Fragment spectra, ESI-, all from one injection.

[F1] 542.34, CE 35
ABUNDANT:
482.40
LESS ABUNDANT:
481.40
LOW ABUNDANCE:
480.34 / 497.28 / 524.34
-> Ion formula probably C25H51NO9P-. The selected precursor is its M+2 isotope peak. RT = 5602 s

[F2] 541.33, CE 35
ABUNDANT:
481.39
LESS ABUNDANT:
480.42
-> Ion formula probably C25H51NO9P-. The selected precursor is its M+1 isotope peak. RT = 5624 s

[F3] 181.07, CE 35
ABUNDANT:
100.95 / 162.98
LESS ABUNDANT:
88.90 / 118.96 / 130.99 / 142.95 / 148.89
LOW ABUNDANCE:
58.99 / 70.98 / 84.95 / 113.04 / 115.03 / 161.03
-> Ion formula probably C6H13O6-. This scan alone may not settle the call. RT = 5647 s

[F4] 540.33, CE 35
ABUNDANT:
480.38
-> Ion formula probably C25H51NO9P-. This scan alone may not settle the call. RT = 5673 s

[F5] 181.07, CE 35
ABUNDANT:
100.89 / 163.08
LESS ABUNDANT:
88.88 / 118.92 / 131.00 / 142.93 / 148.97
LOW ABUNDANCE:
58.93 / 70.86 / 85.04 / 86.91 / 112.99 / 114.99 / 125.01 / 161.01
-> Ion formula C6H13O6-; adduct and structure open. This scan alone may not settle the call. RT = 5678 s

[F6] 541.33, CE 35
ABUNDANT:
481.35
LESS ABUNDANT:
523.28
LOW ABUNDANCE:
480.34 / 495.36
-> Ion formula probably C25H51NO9P-. The selected precursor is its M+1 isotope peak. RT = 5682 s

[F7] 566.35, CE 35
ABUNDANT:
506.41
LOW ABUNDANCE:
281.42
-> Ion formula probably C27H53NO9P-. This scan alone may not settle the call. RT = 5692 s

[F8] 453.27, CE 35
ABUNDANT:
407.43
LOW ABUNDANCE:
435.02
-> Ion formula probably C22H37N4O6-. This scan alone may not settle the call. RT = 5693 s

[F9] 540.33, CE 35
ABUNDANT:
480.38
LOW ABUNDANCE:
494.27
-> Ion formula probably C25H51NO9P-. This scan alone may not settle the call. RT = 5728 s

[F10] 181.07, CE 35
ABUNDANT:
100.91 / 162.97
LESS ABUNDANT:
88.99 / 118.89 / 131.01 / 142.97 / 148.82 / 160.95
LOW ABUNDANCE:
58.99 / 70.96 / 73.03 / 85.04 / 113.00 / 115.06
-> Ion formula C6H13O6-; adduct and structure open. This scan alone may not settle the call. RT = 5743 s

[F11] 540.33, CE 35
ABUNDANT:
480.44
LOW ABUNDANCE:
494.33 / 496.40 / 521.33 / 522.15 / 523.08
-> Ion formula probably C25H51NO9P-. This scan alone may not settle the call. RT = 5763 s

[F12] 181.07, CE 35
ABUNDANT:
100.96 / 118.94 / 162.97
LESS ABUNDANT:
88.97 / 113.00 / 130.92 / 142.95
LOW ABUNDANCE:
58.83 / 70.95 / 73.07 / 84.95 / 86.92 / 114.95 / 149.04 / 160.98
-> Ion formula C6H13O6-; adduct and structure open. This scan alone may not settle the call. RT = 5772 s

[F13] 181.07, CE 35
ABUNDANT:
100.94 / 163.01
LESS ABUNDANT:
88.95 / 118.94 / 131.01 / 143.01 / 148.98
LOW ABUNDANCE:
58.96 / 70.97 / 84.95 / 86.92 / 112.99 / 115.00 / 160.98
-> Ion formula C6H13O6-; adduct and structure open. This scan alone may not settle the call. RT = 5829 s

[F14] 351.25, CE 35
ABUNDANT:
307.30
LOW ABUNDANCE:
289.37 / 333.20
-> Ion formula probably C21H35O4-. This scan alone may not settle the call. RT = 5838 s

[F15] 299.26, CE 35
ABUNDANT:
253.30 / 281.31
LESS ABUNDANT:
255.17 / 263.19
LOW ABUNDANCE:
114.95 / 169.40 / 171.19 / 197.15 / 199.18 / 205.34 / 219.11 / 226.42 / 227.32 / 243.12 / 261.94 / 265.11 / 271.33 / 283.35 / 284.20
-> Ion formula probably C18H35O3-. This scan alone may not settle the call. RT = 5839 s

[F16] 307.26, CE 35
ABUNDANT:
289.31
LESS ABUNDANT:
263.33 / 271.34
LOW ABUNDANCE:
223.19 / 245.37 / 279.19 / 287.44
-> Ion formula C20H35O2-; adduct and structure open. This scan alone may not settle the call. RT = 5843 s

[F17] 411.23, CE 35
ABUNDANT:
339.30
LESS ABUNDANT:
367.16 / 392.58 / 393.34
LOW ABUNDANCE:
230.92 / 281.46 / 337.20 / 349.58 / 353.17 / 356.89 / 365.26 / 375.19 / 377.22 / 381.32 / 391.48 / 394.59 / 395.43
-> Ion formula probably C20H34F3O5-. Another ion of the same compound would help confirm this. RT = 5854 s

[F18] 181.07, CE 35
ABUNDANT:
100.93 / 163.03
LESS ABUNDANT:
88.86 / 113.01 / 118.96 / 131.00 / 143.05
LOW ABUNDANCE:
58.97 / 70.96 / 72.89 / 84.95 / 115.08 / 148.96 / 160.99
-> Ion formula C6H13O6-; adduct and structure open. This scan alone may not settle the call. RT = 5867 s

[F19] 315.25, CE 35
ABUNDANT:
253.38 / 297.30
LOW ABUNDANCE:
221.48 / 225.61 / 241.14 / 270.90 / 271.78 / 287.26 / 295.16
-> Ion formula probably C18H35O4-. This scan alone may not settle the call. RT = 5876 s

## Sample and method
Listed for the study as a whole: Petroselinum crispum, blank sample
Acquired on: LTQ-FT (Thermo Fisher Scientific)
Sample metadata: treatment: cultivation shelf grown; tissue: root; organism: Petroselinum crispum; cultivar: Paramount
Title: LC-MS analysis of parsley
